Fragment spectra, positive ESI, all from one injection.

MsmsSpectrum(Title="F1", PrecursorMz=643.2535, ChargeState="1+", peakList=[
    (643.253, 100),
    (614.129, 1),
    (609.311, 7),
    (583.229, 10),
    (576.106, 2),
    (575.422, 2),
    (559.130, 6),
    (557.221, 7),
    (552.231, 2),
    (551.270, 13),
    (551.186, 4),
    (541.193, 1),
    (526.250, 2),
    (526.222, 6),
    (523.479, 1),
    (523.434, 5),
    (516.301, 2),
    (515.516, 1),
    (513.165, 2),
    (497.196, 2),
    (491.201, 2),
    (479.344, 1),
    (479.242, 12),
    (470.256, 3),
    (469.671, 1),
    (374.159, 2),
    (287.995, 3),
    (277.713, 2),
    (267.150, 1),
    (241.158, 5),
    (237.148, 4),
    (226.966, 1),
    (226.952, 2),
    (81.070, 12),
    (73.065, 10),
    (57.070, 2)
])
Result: Losses from the precursor: C2H4O2 to 583.229, C6H10O4 to 497.196. Fragments with one fitting formula: 81.070 C6H9+, 73.065 C4H9O+, 57.070 C4H9+. Formula: undetermined. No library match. tR 5.2 min.

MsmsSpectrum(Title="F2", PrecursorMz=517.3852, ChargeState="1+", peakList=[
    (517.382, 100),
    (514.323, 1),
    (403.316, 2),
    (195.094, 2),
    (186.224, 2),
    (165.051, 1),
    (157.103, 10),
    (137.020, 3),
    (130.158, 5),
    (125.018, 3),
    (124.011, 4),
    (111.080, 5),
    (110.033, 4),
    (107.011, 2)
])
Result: Composition C30H54NaO5+; not identified further. This ion alone may not settle the call. tR 6.1 min.

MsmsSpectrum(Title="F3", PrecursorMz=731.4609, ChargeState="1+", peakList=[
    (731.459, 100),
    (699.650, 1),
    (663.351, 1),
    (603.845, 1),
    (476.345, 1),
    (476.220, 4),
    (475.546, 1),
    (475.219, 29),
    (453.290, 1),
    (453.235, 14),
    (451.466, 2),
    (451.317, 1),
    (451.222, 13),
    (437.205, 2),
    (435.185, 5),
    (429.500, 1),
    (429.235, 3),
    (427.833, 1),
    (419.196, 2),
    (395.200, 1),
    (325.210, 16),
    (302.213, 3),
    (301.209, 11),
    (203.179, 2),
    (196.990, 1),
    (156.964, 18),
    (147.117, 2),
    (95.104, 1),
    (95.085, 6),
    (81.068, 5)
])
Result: Fragments with one fitting formula: 147.117 C11H15+, 95.085 C7H11+. Formula: undetermined. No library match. tR 9.8 min.

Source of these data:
Organism or sample type: Thapsia garganica
Preparation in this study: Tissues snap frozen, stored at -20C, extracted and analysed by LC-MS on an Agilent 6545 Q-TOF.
Data set: Thapsia Chemical Defense
